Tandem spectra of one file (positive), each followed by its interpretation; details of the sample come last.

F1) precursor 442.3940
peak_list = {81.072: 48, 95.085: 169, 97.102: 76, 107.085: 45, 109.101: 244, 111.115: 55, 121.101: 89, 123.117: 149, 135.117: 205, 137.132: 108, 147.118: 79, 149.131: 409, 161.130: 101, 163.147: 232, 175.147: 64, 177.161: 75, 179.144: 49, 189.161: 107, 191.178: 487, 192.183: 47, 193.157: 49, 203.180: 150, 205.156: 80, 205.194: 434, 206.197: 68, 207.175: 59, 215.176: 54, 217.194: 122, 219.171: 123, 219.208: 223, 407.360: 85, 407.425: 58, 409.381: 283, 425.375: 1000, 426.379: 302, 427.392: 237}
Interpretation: By mass alone: 111.115 C8H15+, 109.101 C8H13+, 97.102 C7H13+. tR 1051 s.

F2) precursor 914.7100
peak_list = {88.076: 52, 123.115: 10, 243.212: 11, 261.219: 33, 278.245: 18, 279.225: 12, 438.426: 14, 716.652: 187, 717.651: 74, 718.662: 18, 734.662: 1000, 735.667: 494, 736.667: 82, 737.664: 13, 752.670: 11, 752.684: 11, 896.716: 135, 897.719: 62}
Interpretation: Best ion formula, uncertain: C57H97NNaO6+. Another ion of the same compound would help confirm this. tR 1055 s.

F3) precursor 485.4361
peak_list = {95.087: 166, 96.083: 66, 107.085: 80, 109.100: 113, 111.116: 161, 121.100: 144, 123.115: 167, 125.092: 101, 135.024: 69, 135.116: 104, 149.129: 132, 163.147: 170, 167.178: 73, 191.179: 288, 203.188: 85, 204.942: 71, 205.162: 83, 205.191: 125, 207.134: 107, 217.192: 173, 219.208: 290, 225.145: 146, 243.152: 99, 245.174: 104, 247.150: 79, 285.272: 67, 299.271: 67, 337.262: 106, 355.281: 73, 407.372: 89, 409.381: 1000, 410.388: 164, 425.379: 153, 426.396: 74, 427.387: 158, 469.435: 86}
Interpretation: Best ion formula, uncertain: C33H57O2+. tR 1046 s.

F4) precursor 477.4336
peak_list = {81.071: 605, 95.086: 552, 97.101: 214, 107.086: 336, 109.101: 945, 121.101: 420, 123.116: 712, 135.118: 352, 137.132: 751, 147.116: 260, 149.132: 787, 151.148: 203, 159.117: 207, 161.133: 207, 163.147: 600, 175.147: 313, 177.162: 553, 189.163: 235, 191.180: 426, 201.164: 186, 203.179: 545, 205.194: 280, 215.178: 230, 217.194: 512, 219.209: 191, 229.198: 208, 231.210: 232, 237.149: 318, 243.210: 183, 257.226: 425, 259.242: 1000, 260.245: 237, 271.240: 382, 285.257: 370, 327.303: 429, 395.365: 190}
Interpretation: By mass alone: 135.118 C10H15+, 107.086 C8H11+, 81.071 C6H9+. tR 1078 s.

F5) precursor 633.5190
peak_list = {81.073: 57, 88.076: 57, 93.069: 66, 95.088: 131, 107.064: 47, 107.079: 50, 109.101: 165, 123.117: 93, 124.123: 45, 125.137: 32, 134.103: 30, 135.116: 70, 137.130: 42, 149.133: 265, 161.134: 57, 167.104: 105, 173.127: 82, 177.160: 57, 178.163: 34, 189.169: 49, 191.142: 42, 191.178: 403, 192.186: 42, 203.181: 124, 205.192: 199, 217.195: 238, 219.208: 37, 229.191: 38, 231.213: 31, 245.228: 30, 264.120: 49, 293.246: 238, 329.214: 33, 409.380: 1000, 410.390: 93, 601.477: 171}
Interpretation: By mass alone: 149.133 C11H17+, 123.117 C9H15+, 88.076 C4H10NO+. Formula candidates: C38H69N2O5+ (89% of fragment height). tR 1052 s.

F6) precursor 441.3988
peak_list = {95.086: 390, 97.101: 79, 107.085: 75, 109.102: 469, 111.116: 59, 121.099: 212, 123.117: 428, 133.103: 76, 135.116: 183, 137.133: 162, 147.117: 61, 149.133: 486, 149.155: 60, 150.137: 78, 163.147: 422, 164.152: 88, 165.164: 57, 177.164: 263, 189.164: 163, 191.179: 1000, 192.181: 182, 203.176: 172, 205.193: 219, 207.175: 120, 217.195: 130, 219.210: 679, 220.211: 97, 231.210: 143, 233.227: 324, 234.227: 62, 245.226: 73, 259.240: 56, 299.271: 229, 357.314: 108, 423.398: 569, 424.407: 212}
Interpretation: By mass alone: 137.133 C10H17+, 109.102 C8H13+, 97.101 C7H13+. tR 1071 s.

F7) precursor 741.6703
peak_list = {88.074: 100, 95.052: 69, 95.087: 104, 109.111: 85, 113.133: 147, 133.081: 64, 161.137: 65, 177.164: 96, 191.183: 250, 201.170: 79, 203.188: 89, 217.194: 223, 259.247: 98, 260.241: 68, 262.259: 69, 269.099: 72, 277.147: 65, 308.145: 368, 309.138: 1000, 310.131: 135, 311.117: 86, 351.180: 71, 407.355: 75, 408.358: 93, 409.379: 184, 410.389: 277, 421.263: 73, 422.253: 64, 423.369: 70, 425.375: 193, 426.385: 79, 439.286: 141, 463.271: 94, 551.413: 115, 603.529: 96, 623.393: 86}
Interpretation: By mass alone: 113.133 C8H17+, 95.087 C7H11+. tR 1082 s.

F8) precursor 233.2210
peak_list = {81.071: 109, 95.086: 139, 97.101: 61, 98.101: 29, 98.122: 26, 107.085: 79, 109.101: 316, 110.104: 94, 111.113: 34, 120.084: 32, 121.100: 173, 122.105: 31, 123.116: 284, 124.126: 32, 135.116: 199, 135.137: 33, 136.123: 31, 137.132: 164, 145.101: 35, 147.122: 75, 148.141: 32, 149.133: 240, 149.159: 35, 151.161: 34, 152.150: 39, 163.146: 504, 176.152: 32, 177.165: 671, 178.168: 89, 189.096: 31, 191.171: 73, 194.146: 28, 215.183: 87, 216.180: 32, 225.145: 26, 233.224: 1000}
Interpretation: By mass alone: 97.101 C7H13+. tR 1042 s.

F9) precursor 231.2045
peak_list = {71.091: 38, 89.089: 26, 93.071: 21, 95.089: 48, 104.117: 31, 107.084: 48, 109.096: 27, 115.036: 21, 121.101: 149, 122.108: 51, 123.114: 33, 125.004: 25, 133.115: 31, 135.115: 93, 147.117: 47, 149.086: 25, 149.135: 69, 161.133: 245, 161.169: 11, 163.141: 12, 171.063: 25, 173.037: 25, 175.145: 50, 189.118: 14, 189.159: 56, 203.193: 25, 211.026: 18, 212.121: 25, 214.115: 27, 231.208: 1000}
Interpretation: Neutral losses: C3H6 to 189.159. tR 1043 s.

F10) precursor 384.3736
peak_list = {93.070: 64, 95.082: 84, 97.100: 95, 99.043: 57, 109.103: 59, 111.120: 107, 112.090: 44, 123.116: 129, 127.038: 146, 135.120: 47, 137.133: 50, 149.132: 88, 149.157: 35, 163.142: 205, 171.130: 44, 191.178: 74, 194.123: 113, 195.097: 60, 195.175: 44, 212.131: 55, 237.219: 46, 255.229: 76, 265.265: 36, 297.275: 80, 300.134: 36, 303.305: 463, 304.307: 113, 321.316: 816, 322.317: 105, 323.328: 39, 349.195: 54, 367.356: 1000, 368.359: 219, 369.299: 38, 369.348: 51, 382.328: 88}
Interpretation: By mass alone: 163.142 C7H19N2O2+, 137.133 C10H17+, 97.100 C7H13+. tR 1070 s.

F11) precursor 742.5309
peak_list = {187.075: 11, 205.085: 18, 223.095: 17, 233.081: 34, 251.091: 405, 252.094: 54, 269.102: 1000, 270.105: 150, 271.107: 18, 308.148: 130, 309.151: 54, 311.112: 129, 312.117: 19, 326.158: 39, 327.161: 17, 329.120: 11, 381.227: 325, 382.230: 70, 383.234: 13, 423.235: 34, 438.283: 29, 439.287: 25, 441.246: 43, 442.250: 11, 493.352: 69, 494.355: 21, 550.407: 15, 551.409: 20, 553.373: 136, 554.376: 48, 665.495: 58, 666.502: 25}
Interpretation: Formula candidates: C41H77NO8P+ (100% of fragment height). tR 1035 s.

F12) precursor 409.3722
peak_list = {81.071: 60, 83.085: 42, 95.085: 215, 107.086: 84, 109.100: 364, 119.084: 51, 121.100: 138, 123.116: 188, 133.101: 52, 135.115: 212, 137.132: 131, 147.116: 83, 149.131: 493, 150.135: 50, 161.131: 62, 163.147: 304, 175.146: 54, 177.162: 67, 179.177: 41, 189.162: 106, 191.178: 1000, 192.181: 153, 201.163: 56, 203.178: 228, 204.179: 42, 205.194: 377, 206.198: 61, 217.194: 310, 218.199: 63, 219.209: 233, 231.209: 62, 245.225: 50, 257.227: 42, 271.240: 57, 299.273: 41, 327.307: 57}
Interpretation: By mass alone: 81.071 C6H9+. Formula candidates: C26H49O3+ (90% of fragment height). tR 1061 s.

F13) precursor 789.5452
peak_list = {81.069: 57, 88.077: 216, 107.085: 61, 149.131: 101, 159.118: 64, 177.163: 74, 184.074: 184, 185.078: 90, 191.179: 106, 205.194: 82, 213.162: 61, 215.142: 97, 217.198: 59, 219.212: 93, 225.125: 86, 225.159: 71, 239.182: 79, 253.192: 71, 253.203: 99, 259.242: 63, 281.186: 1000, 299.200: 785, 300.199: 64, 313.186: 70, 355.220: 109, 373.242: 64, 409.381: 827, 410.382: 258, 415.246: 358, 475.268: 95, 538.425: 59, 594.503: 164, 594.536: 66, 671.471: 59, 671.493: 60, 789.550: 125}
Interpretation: Best ion formula, uncertain: C48H78KO6+. Another ion of the same compound would help confirm this. tR 1085 s.

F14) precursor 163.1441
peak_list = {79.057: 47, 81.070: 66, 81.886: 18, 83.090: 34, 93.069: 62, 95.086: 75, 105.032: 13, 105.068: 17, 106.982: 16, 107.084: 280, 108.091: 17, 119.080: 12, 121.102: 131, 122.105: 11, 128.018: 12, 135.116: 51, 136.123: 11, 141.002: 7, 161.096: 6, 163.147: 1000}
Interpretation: Unknown. tR 1040 s.

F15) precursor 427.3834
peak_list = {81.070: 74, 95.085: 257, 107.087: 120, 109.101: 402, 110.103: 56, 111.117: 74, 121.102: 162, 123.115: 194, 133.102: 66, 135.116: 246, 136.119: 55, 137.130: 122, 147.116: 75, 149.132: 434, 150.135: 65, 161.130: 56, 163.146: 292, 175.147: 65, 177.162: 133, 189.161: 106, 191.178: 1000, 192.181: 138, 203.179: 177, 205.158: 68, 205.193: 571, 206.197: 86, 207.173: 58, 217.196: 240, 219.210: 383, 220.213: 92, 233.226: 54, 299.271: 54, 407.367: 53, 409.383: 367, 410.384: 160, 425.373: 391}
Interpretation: By mass alone: 121.102 C9H13+, 111.117 C8H15+, 107.087 C8H11+. tR 1049 s.

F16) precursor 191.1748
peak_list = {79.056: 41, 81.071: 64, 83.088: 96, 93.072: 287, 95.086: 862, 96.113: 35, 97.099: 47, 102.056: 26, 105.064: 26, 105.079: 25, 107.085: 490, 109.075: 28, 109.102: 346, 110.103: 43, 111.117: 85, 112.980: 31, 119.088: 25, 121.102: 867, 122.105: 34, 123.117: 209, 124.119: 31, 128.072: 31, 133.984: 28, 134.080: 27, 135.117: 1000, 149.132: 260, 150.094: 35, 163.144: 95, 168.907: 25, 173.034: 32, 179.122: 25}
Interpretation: Unassigned. tR 1036 s.

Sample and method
Source given for the study: eudicotyledons
Mass spectrometer: Maxis II q-TOF
Preparation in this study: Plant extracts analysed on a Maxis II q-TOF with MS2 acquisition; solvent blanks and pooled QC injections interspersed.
Run details: material: stem
Title: Various plant parts
Accession: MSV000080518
